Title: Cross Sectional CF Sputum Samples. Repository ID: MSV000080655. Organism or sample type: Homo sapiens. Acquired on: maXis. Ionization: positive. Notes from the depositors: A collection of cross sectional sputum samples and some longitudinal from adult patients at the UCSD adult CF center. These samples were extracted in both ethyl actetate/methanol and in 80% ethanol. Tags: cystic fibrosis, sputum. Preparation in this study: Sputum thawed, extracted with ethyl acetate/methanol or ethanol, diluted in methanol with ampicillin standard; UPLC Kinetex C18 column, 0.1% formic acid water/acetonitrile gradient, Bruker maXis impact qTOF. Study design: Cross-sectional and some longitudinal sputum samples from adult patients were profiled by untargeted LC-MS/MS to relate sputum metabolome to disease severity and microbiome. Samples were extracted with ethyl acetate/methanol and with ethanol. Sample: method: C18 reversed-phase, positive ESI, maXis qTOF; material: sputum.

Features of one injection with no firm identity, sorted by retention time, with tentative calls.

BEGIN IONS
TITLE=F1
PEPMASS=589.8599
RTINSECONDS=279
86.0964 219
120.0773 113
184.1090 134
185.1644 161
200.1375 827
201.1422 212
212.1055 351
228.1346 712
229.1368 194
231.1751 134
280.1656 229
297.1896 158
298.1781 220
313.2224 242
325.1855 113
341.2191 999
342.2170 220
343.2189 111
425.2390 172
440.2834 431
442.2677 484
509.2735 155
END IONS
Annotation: Fragments with one fitting formula: 86.0964 C5H12N+. Often a marker: 86.0964 (leucine or isoleucine immonium); isomers are possible. No formula scored well. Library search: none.

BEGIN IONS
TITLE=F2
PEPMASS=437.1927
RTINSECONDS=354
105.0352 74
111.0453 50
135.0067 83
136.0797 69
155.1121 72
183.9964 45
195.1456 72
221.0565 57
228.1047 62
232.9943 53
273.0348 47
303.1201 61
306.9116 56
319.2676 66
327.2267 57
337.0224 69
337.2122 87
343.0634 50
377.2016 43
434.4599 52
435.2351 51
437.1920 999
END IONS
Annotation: Ion formula probably C24H30NaO6+.

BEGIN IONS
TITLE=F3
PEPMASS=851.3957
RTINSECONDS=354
86.0996 64
121.0849 73 C5H13O3+
159.0861 74
171.1146 73
184.0758 81
216.1425 68
225.1123 64 C12H17O4+
242.1588 71
252.1331 79
271.1810 66
331.2051 82
388.2224 64
407.0981 74 C19H19O10+
413.2700 68 C26H37O4+
436.0109 65
437.1928 999
437.2561 118 C24H37O7+
438.1971 449
439.2033 129
444.3857 70
534.5717 70
807.9982 190
END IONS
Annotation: Ion formula probably C48H60NaO12+. A better scan would help confirm this.

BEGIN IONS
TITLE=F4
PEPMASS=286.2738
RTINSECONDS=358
86.0600 110 C4H8NO+
88.0790 116
100.0746 250 C5H10NO+
101.0761 119
102.0758 83
107.0865 103 C8H11+
114.0547 72
118.0851 72 C5H12NO2+
134.0536 69
135.1214 110
136.9298 121
190.1080 98
198.8650 62
200.0806 109
240.2628 132
244.1112 58
268.2642 999 C17H34NO+ loss of H2O
269.2645 215
269.2934 87
270.2688 159
284.0089 58
286.2733 109 C17H36NO2+ precursor
END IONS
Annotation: Likely formula C17H35NO2 ([M+H]+, ion C17H36NO2+).

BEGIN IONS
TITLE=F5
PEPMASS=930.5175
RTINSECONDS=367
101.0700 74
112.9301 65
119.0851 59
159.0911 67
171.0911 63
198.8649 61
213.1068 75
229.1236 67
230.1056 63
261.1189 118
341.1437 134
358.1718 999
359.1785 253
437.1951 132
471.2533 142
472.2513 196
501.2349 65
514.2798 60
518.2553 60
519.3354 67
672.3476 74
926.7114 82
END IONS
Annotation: Fragments with one fitting formula: 171.0911 C11H11N2+, 159.0911 C10H11N2+, 119.0851 C9H11+, 101.0700 C4H9N2O+. No formula scored well. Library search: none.

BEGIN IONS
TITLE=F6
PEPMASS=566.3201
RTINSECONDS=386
86.1019 91
91.0570 95
95.0899 86
102.0557 84 C4H8NO2+
104.1062 80 C5H14NO+
107.0844 89 C8H11+
146.9806 435
173.0233 88
184.0733 999
184.1055 124
185.0771 156
189.0924 84
211.1335 88 C12H19O3+
239.9763 114
343.1960 81
383.2501 189
385.2752 124 C25H37O3+
479.2163 104 C23H37NaO7P+ loss of C5H13N
506.2231 81
507.2428 240
508.2483 136
566.3176 113 C28H50NNaO7P+ precursor
END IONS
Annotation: Ion formula probably C28H50NNaO7P+.

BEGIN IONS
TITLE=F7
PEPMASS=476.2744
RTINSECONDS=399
95.0860 136 C7H11+
120.9653 105
145.9958 127
176.9947 96
184.0781 93
195.0024 329 C3H9NaO6P+
236.0538 134
239.2378 205 C16H31O+
241.0337 107
272.9889 120
313.2745 543 C19H37O3+
314.2773 149
353.2658 205 C19H38NaO4+
353.3083 104
358.1486 87
415.2197 327 C19H37NaO6P+ loss of C2H7NO
432.6843 84
433.2331 999 C19H39NaO7P+ loss of C2H5N
433.3085 114
434.2353 289
435.2321 100
474.2078 93
END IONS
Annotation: Tentatively the lipid LPE 16:0 (C21H44NO7P, [M+Na]+).

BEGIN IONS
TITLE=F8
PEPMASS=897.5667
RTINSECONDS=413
103.9014 91
129.1057 88
177.0047 110
214.1451 110
229.1537 86
251.8491 88
261.1547 86
326.1667 93
339.1826 94
343.2069 118
399.2291 223
417.2383 318
460.2786 999
460.3376 85
461.2790 348
502.3214 89
504.3462 110 C26H51NO6P+
522.3542 139
544.3347 420
545.3370 101
546.2119 85
546.3467 147
END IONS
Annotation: Tentatively the lipid LPE O-16:1 (C21H44NO6P, [2M+Na]+). Another ion of the same compound would help confirm this.

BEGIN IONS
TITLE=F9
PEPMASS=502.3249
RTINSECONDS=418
83.0848 73 C6H11+
86.0959 71 C5H12N+
91.0551 73 C7H7+
97.0989 71
98.9865 130
104.1082 170
133.0978 74
152.9583 77 C2H2O6P+
155.0093 95
173.0187 131
207.0231 79
240.2368 73
257.2487 115 C16H33O2+
313.2729 999 C19H37O3+
314.2764 190
340.9973 72
365.3004 111 C21H42NaO3+
387.1930 74 C17H33NaO6P+
443.2551 284 C21H41NaO6P+ loss of C3H9N
445.2660 431 C21H43NaO6P+ loss of C3H7N
446.2682 83
460.2433 180
END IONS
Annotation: Ion formula probably C24H50NNaO6P+. Another ion of the same compound would help confirm this.

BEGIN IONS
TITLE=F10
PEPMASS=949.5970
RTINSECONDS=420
104.1066 95 C5H14NO+
109.1015 60 C8H13+
142.0263 62
173.1540 62 C10H21O2+
273.9091 76
292.2976 76 C18H39NNa+
310.3082 60 C20H40NO+
311.3116 95
443.2516 183
446.3009 81
464.3141 649
465.3138 354
466.3226 62
467.3153 68
480.3483 89
482.3620 59
484.3693 69
486.2952 999
487.2967 292
488.3056 151
508.2900 96
531.3687 79
END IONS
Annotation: Tentatively the lipid LPE O-18:2 (C23H46NO6P, [2M+Na]+). Another ion of the same compound would help confirm this.

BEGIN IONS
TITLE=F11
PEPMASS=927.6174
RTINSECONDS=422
173.0191 34
174.0000 27
292.3025 49
293.2983 53
310.3111 63 C20H40NO+
311.3167 67
390.2740 53 C20H41NO4P+
423.2822 33
446.2979 38
448.3168 30
463.1778 34
464.3128 999
465.3160 270
466.3240 137
530.3659 57 C28H52NO8+
531.3630 51
544.3342 28
782.5444 37
827.1204 29
867.1790 27
923.0135 56
924.0332 30
END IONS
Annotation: Tentatively the lipid LPE O-18:2 (C23H46NO6P, [2M+H]+). Another ion of the same compound would help confirm this.

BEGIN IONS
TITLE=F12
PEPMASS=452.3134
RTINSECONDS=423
84.0828 43
87.0095 42
93.0654 48
96.0888 39
98.9806 36
126.8837 42
142.0256 90 C2H9NO4P+
155.0076 37
196.0241 38
209.1795 49
252.1489 39
280.1924 37
280.2994 999 C19H38N+
281.3021 151
289.2081 42
298.3095 160 C19H40NO+
299.3080 70
337.2784 44
378.2750 41 C19H41NO4P+ loss of C3H6O2
435.3511 41
435.4839 40
452.3111 102 C22H47NO6P+ precursor
END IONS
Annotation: Tentatively the lipid LPE O-17:1 (C22H46NO6P, [M+H]+).

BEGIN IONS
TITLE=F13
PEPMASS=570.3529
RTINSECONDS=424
86.0963 132 C5H12N+
97.1067 63
104.1073 268 C5H14NO+
105.1113 103
111.1143 65
146.9825 156 C2H5NaO4P+
184.0729 396
219.1012 57 C13H15O3+
240.0993 68
247.1860 64
264.0925 67
271.1066 69 C11H21NaO4P+
347.2919 67
365.1342 56
365.3037 125
388.3044 68
409.3792 69
511.2786 999 C25H45NaO7P+ loss of C3H9N
512.2855 218
513.2809 84
554.3790 61
570.3524 235 C28H54NNaO7P+ precursor
END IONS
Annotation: Likely the lipid LPC 20:2 (C28H54NO7P, [M+Na]+).

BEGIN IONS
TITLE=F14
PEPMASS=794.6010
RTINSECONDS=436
67.9997 85
86.0966 70 C5H12N+
96.0927 85
104.1082 70
184.0738 999
185.0820 73 C9H13O4+
210.0285 70
272.2732 70
279.1359 71
283.2487 71
286.9913 78
307.3156 80
341.3063 130 C21H41O3+
546.3513 134
556.3610 78
587.5293 107
609.5115 101
654.5601 91 C39H77NO4P+
733.5153 131
734.5071 125
792.5912 216
794.6027 129 C46H85NO7P+ precursor
END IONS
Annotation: Tentatively the lipid PC O-38:4;O (C46H86NO8P, [M+H-H2O]+).

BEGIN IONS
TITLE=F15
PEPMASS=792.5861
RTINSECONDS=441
86.0951 92
120.9603 80
149.1205 92
173.0784 92
184.0736 999
185.0848 75
244.8262 111
279.2618 78
353.2375 102
420.1892 82
473.5157 75
526.2886 120
587.5499 110 C36H76O3P+
609.5173 148
645.3019 78
733.5136 135 C43H74O7P+ loss of C3H9N
733.5880 112 C45H82O5P+ loss of CHNO2
734.5033 180
735.5175 90
780.4499 82
790.5624 112
792.5947 311 C46H83NO7P+ precursor
END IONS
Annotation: Tentatively the lipid PC O-38:6 (C46H82NO7P, [M+H]+).

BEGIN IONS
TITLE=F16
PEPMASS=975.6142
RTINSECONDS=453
101.8530 132
104.1103 97
184.0755 120
211.0498 122 C12H7N2O2+
224.0400 124 C6H10NO8+
270.9728 109
421.2819 102
466.3307 281 C30H44NO3+
468.3334 102 C26H46NO6+
488.3197 124 C25H46NO8+
489.3129 97
508.3398 272 C32H46NO4+
509.3634 109 C33H49O4+
510.2905 999 C23H44NO11+
511.2945 134
511.3911 138
512.4053 104
524.8727 127
550.3795 171
572.3680 122
573.3544 155 C32H49N2O7+
833.5559 99
END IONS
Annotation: Tentatively 001, RAD, COC1CC2CCC(C)C(O)(O2)C(=O)C(=O)N2CCCCC2C(=O)OC(C(C)CC2CCC(OCCO)C(OC)C2)CC(=O)C(C)C=C(C)C(O)C(OC)C(=O)C(C)CC(C)C=CC=CC=C1C or a related isomer (C53H83NO14, [M+NH4]+).
Ranked candidates for C53H83NO14 [M+NH4]+: 001, RAD, COC1CC2CCC(C)C(O)(O2)C(=O)C(=O)N2CCCCC2C(=O)OC(C(C)CC2CCC(OCCO)C(OC)C2)CC(=O)C(C)C=C(C)C(O)C(OC)C(=O)C(C)CC(C)C=CC=CC=C1C (0.34) | COC1CC(C)=CC(C)C(=O)CC(C(C)CC2CCC(OCCO)C(OC)C2)OC(=O)C2CCCC(O)N2C(=O)C(=O)C2(O)OC(CCC2C)CC(OC)C(C)=CC=CC=CC(C)CC(C)C1=O (0.07) | COC1CC2CCC(C)C(=O)C(O)(O2)C(=O)N2CCCCC2C(=O)OC(C(C)CC2CCC(OCCO)C(OC)C2)CC(=O)C(C)C=C(C)C(O)C(OC)C(=O)C(C)CC(C)C=CC=CC=C1C (0.04) | COC(CC1CCC(C)C(O)(C(=O)C(=O)N2CCCCC2C(=O)O)O1)C(C)=CC=CC=CC(C)CC(C)C(=O)C(OC)C(O)C(C)=CC(C)C(=O)C=CC(C)CC1CCC(OCCO)C(OC)C1 (0.04) | COCCOC1CC2CCC(C)C(O)(O2)C(=O)C(=O)N2CCCCC2C(=O)OC(C(C)CC2CCC(O)C(OC)C2)CC(=O)C(C)C=C(C)C(O)C(OC)C(=O)C(C)CC(C)C=CC=CC=C1C (0.03) | other (0.48)

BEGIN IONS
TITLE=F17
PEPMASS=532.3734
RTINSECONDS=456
45.0051 67
86.0977 185
98.9844 83
104.1072 77 C5H14NO+
146.9845 69 C4H4O4P+
164.9892 84
195.0039 67
234.1121 81
244.9502 69
262.9244 77
320.9924 88
341.3022 171
342.3308 79
393.3582 132
400.2681 69
424.0976 77
472.2775 69
473.2970 999 C23H47NaO6P+ loss of C3H9N
474.3024 343
475.3030 76
477.9983 76
532.3706 139 C26H56NNaO6P+ precursor
END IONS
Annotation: Tentatively the lipid LPC O-18:0 (C26H56NO6P, [M+Na]+).

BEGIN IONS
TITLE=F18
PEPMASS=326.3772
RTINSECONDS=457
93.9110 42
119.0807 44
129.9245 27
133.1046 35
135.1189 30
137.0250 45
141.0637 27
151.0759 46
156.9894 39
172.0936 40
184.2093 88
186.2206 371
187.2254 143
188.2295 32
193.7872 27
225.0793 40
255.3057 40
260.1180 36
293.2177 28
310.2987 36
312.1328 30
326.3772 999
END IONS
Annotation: Tentatively Didecyl-dimethylammonium, CCCCCCCCCC[N+](C)(C)CCCCCCCCCC or a related isomer (C22H48N, [M]+).

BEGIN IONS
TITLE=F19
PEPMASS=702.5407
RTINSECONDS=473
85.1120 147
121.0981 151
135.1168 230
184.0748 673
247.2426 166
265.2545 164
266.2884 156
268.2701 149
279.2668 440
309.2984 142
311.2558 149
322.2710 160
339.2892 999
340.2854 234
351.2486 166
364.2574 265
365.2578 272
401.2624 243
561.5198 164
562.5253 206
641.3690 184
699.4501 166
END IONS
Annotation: Ion formula probably C39H77NO7P+.

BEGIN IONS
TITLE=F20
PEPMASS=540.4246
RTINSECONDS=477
97.0617 90
104.8519 81
119.0483 79 C8H7O+
123.0814 79 C8H11O+
127.0764 82 C7H11O2+
139.0359 92
155.0701 87 C8H11O3+
169.0847 135 C9H13O3+
170.0873 82
181.0797 77
184.0854 84
197.0783 134
239.0042 79
270.2788 999 C17H36NO+
271.2815 247
367.3165 81
396.3726 85
458.3476 87 C25H48NO6+ loss of C6H10
497.2971 117
537.3146 96
538.2920 80
540.4245 390 C31H58NO6+ precursor
END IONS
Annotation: Ion formula probably C31H58NO6+. A better scan would help confirm this.

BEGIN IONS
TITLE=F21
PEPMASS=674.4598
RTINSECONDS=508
124.9965 81
149.8836 74
184.0720 115
259.1733 84
267.1237 679 C14H19O5+
323.1844 999 C18H27O5+
324.1886 181
349.2113 411
350.2078 237 C20H30O5+•
379.2506 74
415.1750 258
416.1709 77
433.1854 322 C23H29O8+
471.2379 256
472.2310 157
489.2457 130 C27H37O8+
527.3007 218
528.3018 206
529.2994 115
545.3368 80
546.3098 165 C30H44NO8+
658.5079 81
END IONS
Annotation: Ion formula probably C39H64NO8+.

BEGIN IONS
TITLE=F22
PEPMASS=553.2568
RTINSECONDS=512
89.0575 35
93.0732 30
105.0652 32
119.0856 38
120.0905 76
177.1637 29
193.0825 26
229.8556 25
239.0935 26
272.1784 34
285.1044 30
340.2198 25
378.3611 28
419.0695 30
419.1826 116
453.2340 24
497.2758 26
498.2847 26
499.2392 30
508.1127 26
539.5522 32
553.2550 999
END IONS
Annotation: Fragments with one fitting formula: 119.0856 C9H11+, 105.0652 C3H9N2O2+. No formula scored well. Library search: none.
